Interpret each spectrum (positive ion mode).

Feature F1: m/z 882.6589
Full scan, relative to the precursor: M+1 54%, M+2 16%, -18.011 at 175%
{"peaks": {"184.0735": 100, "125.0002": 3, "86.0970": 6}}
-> Probably PC 42:4;O, C50H92NO9P, as [M+H]+. Estimated probability 0.83. It comes off at 11.3 min.
Annotated peaks: 86.0970 = C5H12N+ | 184.0735 = C5H15NO4P+

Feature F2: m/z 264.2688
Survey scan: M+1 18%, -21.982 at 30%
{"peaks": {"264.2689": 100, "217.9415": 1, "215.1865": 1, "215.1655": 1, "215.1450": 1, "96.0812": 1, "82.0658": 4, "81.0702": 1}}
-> Ion formula C18H34N+; adduct and structure open. A better scan would help confirm this. Estimated probability 0.95. It comes off at 11.6 min.
Annotated peaks: 81.0702 = C6H9+ | 82.0658 = C5H8N+ | 96.0812 = C6H10N+ | 264.2689 = C18H34N+ (precursor)

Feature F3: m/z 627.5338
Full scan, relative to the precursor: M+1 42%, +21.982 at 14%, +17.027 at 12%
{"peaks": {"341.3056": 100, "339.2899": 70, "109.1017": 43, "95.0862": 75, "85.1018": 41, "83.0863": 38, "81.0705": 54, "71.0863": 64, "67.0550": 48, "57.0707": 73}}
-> C41H71O4+; most likely C41H72O5 as [M+H-H2O]+. No structure assigned. Estimated probability 0.77. It comes off at 11.9 min.
Annotated peaks: 57.0707 = C4H9+ | 67.0550 = C5H7+ | 71.0863 = C5H11+ | 81.0705 = C6H9+ | 83.0863 = C6H11+ | 85.1018 = C6H13+ | 95.0862 = C7H11+ | 109.1017 = C8H13+ | 339.2899 = C21H39O3+ | 341.3056 = C21H41O3+

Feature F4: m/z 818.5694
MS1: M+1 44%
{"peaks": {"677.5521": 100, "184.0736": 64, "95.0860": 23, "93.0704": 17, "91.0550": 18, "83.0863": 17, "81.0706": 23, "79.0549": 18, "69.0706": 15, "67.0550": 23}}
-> Ion formula C47H81NO8P+; adduct and structure open. Class: Glycerophospholipids. Estimated probability 0.96. It comes off at 10.6 min.
Annotated peaks: 67.0550 = C5H7+ | 69.0706 = C5H9+ | 79.0549 = C6H7+ | 81.0706 = C6H9+ | 83.0863 = C6H11+ | 91.0550 = C7H7+ | 93.0704 = C7H9+ | 95.0860 = C7H11+ | 184.0736 = C5H15NO4P+

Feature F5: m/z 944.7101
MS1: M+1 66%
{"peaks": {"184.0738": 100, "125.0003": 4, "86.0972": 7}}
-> C56H99NO8P+; most likely C56H98NO8P as [M+H]+. No structure assigned. Estimated probability 0.90. It comes off at 11.9 min.
Annotated peaks: 86.0972 = C5H12N+ | 184.0738 = C5H15NO4P+

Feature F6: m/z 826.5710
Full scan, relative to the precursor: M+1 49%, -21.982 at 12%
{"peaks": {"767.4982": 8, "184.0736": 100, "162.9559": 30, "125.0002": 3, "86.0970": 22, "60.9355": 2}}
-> Tentatively the lipid PC 36:1 (C44H86NO8P, [M+K]+). Another ion of the same compound would help confirm this. Estimated probability 0.61. It comes off at 11.4 min.
Annotated peaks: 86.0970 = C5H12N+ | 162.9559 = C2H5KO4P+

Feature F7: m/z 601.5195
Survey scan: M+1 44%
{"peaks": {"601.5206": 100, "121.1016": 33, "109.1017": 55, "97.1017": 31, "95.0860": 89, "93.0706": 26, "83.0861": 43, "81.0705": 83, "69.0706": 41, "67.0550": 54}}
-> C39H69O4+; most likely C39H70O5 as [M+H-H2O]+. No structure assigned. Estimated probability 0.90. It comes off at 11.3 min.
Annotated peaks: 67.0550 = C5H7+ | 69.0706 = C5H9+ | 81.0705 = C6H9+ | 83.0861 = C6H11+ | 93.0706 = C7H9+ | 95.0860 = C7H11+ | 97.1017 = C7H13+ | 109.1017 = C8H13+ | 121.1016 = C9H13+ | 601.5206 = C39H69O4+ (precursor)

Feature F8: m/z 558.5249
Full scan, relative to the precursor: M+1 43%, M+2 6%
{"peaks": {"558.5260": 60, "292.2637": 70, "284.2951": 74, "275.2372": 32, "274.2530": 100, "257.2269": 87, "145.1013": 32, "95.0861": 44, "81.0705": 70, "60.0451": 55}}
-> Tentative composition C37H68NO2+. Estimated probability 0.71. It comes off at 11.0 min.
Annotated peaks: 60.0451 = C2H6NO+ | 81.0705 = C6H9+ | 95.0861 = C7H11+ | 145.1013 = C11H13+ | 257.2269 = C19H29+ | 275.2372 = C19H31O+ | 284.2951 = C18H38NO+ | 292.2637 = C19H34NO+ | 558.5260 = C37H68NO2+ (precursor)

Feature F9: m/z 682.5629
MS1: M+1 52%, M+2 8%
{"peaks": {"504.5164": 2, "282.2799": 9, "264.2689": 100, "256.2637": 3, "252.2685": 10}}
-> Probably HexCer 34:1;O2, C40H77NO8, as [M+H-H2O]+. Estimated probability 0.81. It comes off at 10.2 min.
Annotated peaks: 264.2689 = C18H34N+ | 282.2799 = C18H36NO+

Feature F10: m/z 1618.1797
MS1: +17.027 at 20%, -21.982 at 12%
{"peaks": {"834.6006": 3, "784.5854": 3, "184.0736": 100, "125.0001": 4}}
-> Tentative composition C90H168N2NaO16P2+. It comes off at 10.4 min.

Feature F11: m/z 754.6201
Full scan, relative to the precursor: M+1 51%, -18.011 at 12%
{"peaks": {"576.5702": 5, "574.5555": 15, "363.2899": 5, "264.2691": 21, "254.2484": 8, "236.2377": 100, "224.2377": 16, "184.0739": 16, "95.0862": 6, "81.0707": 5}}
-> Tentatively the lipid HexCer 38:2;O2 (C44H83NO8, [M+H]+). Estimated probability 0.62. It comes off at 11.5 min.
Annotated peaks: 81.0707 = C6H9+ | 95.0862 = C7H11+ | 184.0739 = C9H12O4+• | 224.2377 = C15H30N+ | 236.2377 = C16H30N+ | 254.2484 = C16H32NO+ | 264.2691 = C18H34N+ | 363.2899 = C23H39O3+

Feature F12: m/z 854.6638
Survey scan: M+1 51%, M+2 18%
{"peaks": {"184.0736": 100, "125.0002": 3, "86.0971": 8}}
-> Tentative composition C49H93NO8P+. Estimated probability 0.85. It comes off at 11.8 min.
Annotated peaks: 86.0971 = C5H12N+ | 184.0736 = C5H15NO4P+

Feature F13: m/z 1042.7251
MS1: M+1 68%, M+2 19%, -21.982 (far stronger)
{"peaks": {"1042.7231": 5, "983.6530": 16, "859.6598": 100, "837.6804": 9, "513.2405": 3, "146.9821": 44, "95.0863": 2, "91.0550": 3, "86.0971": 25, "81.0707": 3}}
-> Probably PC 54:11, C62H102NO8P, as [M+Na]+. Another ion of the same compound would help confirm this. Estimated probability 0.84. It comes off at 12.1 min.
Annotated peaks: 86.0971 = C5H12N+ | 146.9821 = C2H5NaO4P+ | 837.6804 = C57H89O4+ | 983.6530 = C59H93NaO8P+ loss of C3H9N | 1042.7231 = C62H102NNaO8P+ (precursor)

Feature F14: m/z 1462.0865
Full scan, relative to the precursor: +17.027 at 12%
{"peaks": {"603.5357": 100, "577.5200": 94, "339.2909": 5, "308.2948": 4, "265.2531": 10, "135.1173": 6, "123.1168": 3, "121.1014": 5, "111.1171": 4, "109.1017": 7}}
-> Small ions: 135.1173 C10H15+, 109.1017 C8H13+. It comes off at 10.9 min.

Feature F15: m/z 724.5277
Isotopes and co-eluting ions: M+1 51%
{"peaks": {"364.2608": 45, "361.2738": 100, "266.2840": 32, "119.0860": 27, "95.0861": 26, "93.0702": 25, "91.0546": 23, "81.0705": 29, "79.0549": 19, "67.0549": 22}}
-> Ion formula C41H75NO7P+; adduct and structure open. Class: Glycerophospholipids. Estimated probability 1.00. It comes off at 10.5 min.
Annotated peaks: 67.0549 = C5H7+ | 79.0549 = C6H7+ | 81.0705 = C6H9+ | 91.0546 = C7H7+ | 93.0702 = C7H9+ | 95.0861 = C7H11+ | 119.0860 = C9H11+

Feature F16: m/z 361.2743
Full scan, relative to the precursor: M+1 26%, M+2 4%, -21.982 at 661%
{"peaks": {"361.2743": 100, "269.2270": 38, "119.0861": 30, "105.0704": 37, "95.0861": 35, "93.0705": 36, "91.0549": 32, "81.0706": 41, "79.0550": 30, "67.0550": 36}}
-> C23H37O3+; most likely C23H36O3 as [M+H]+. No structure assigned. Class: Fatty Acyls. Estimated probability 0.79. It comes off at 11.9 min.
Ranked candidates for C23H36O3 [M+H]+: 17% O-Arachidonoyl Glycidol, CCCCCC=CCC=CCC=CCC=CCCCC(=O)OCC1CO1 | 83% something else
Annotated peaks: 67.0550 = C5H7+ | 79.0550 = C6H7+ | 81.0706 = C6H9+ | 91.0549 = C7H7+ | 93.0705 = C7H9+ | 95.0861 = C7H11+ | 105.0704 = C8H9+ | 119.0861 = C9H11+ | 269.2270 = C20H29+ loss of C3H8O3 | 361.2743 = C23H37O3+ (precursor)

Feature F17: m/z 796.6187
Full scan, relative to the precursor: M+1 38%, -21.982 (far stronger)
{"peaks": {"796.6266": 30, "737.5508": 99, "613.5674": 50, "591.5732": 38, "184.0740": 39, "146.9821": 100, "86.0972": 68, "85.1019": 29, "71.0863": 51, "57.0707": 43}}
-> Tentative composition C44H88NNaO7P+. Class: Glycerophospholipids. A better scan would help confirm this. Estimated probability 0.74. It comes off at 11.8 min.
Annotated peaks: 57.0707 = C4H9+ | 71.0863 = C5H11+ | 85.1019 = C6H13+ | 86.0972 = C5H12N+ | 146.9821 = C2H5NaO4P+ | 737.5508 = C41H79NaO7P+ loss of C3H9N | 796.6266 = C44H88NNaO7P+ (precursor)

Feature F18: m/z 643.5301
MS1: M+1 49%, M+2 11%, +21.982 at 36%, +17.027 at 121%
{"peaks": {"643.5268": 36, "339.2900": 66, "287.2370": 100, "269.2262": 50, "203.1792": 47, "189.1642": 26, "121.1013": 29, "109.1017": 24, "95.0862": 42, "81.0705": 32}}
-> Ion formula C41H71O5+; adduct and structure open. Class: Glycerolipids. Estimated probability 1.00. It comes off at 11.2 min.
Annotated peaks: 81.0705 = C6H9+ | 95.0862 = C7H11+ | 109.1017 = C8H13+ | 121.1013 = C9H13+ | 189.1642 = C14H21+ | 339.2900 = C21H39O3+ | 643.5268 = C41H71O5+ (precursor)

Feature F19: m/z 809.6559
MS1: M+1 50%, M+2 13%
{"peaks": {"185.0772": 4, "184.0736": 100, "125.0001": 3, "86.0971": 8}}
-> C47H90N2O6P+; most likely C47H89N2O6P as [M+H]+. No structure assigned. A better scan would help confirm this. Estimated probability 0.77. It comes off at 10.9 min.
Annotated peaks: 86.0971 = C5H12N+ | 184.0736 = C5H15NO4P+

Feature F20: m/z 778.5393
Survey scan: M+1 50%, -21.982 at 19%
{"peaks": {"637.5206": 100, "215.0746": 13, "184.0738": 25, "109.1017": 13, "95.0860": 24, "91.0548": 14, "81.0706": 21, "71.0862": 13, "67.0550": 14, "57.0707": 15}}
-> Ion formula C44H77NO8P+; adduct and structure open. Class: Glycerophospholipids. Estimated probability 0.99. It comes off at 10.1 min.
Annotated peaks: 57.0707 = C4H9+ | 67.0550 = C5H7+ | 71.0862 = C5H11+ | 81.0706 = C6H9+ | 91.0548 = C7H7+ | 95.0860 = C7H11+ | 109.1017 = C8H13+ | 184.0738 = C5H15NO4P+ | 215.0746 = C16H9N+•

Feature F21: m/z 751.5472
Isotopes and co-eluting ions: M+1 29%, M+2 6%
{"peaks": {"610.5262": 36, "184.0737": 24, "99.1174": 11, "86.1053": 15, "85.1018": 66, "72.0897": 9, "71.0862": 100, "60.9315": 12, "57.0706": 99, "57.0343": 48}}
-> Ion formula C43H77NO7P+; adduct and structure open. Class: Glycerophospholipids. The selected precursor is its M+1 isotope peak. Estimated probability 0.94. It comes off at 10.4 min.

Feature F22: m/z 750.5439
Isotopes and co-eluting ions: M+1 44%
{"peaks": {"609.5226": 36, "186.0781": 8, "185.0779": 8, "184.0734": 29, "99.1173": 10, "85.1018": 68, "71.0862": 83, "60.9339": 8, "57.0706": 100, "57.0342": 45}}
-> Ion formula C43H77NO7P+; adduct and structure open. Class: Glycerophospholipids. A better scan would help confirm this. Estimated probability 0.94. It comes off at 10.4 min.
Annotated peaks: 57.0342 = C3H5O+ | 57.0706 = C4H9+ | 71.0862 = C5H11+ | 85.1018 = C6H13+ | 99.1173 = C7H15+ | 184.0734 = C5H15NO4P+

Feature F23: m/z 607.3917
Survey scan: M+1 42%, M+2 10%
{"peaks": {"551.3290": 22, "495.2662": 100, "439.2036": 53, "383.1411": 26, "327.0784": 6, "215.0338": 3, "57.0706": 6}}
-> C38H56O4P+; most likely C38H55O4P as [M+H]+. No structure assigned. Estimated probability 0.88. It comes off at 10.5 min.
Ranked candidates for C38H55O4P [M+H]+: 16% CC(C)(C)c1ccc(OP(=O)(Oc2ccc(C(C)(C)C)cc2C(C)(C)C)Oc2ccc(C(C)(C)C)cc2C(C)(C)C)cc1 (in silico) | 4% (2-tert-butylphenyl) bis(2,4-ditert-butylphenyl) phosphate, CC(C)(C)c1ccc(OP(=O)(Oc2ccccc2C(C)(C)C)Oc2ccc(C(C)(C)C)cc2C(C)(C)C)c(C(C)(C)C)c1 | 80% something else
Annotated peaks: 57.0706 = C4H9+ | 327.0784 = C18H16O4P+ | 383.1411 = C22H24O4P+ | 439.2036 = C26H32O4P+ | 495.2662 = C30H40O4P+ | 551.3290 = C34H48O4P+ loss of C4H8

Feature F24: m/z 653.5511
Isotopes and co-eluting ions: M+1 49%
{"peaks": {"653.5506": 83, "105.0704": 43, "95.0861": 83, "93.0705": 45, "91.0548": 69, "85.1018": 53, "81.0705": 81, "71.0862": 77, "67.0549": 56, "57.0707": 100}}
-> C43H73O4+; most likely C43H74O5 as [M+H-H2O]+. No structure assigned. Class: Glycerolipids. Estimated probability 0.88. It comes off at 11.1 min.
Annotated peaks: 57.0707 = C4H9+ | 67.0549 = C5H7+ | 71.0862 = C5H11+ | 81.0705 = C6H9+ | 85.1018 = C6H13+ | 91.0548 = C7H7+ | 93.0705 = C7H9+ | 95.0861 = C7H11+ | 105.0704 = C8H9+ | 653.5506 = C43H73O4+ (precursor)

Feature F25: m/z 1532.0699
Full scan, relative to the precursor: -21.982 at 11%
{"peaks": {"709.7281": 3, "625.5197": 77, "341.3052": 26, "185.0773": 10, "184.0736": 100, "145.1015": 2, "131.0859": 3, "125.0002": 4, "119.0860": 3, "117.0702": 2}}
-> Tentative composition C86H153N2O16P2+. Another ion of the same compound would help confirm this. It comes off at 10.4 min.

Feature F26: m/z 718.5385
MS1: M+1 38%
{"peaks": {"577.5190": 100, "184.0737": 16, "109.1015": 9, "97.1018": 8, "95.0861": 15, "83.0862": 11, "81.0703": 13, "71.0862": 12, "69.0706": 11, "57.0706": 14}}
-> Ion formula C39H77NO8P+; adduct and structure open. It comes off at 10.9 min.

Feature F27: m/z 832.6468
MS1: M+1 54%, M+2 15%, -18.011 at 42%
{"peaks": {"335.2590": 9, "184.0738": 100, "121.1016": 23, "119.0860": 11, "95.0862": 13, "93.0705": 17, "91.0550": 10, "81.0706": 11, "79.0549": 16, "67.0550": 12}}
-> Small ions: 121.1016 C9H13+, 119.0860 C9H11+, 95.0862 C7H11+, 93.0705 C7H9+, 91.0550 C7H7+, 81.0706 C6H9+, 79.0549 C6H7+, 67.0550 C5H7+. It comes off at 11.9 min.

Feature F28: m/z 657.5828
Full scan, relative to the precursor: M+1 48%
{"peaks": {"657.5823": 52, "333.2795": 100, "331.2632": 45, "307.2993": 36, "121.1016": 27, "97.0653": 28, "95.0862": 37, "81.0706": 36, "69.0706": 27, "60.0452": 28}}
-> Small ions: 121.1016 C9H13+, 97.0653 C6H9O+, 95.0862 C7H11+, 81.0706 C6H9+, 69.0706 C5H9+, 60.0452 C2H6NO+. It comes off at 11.8 min.

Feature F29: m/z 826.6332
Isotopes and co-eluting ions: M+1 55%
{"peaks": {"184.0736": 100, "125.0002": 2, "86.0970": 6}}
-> Tentative composition C47H89NO8P+. Class: Glycerophospholipids. Estimated probability 0.87. It comes off at 11.2 min.
Annotated peaks: 86.0970 = C5H12N+ | 184.0736 = C5H15NO4P+

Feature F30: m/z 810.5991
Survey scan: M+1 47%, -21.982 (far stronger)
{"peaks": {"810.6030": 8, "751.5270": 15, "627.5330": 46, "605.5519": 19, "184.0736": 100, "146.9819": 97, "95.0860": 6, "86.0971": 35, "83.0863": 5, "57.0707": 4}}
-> Ion formula C46H85NO8P+; adduct and structure open. A better scan would help confirm this. It comes off at 11.3 min.

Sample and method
Species: Danio rerio
MS platform: Thermo Q Exactive HF-X Orbitrap
Genotype: wild type
Material: muscle
Time: 4 weeks
Method: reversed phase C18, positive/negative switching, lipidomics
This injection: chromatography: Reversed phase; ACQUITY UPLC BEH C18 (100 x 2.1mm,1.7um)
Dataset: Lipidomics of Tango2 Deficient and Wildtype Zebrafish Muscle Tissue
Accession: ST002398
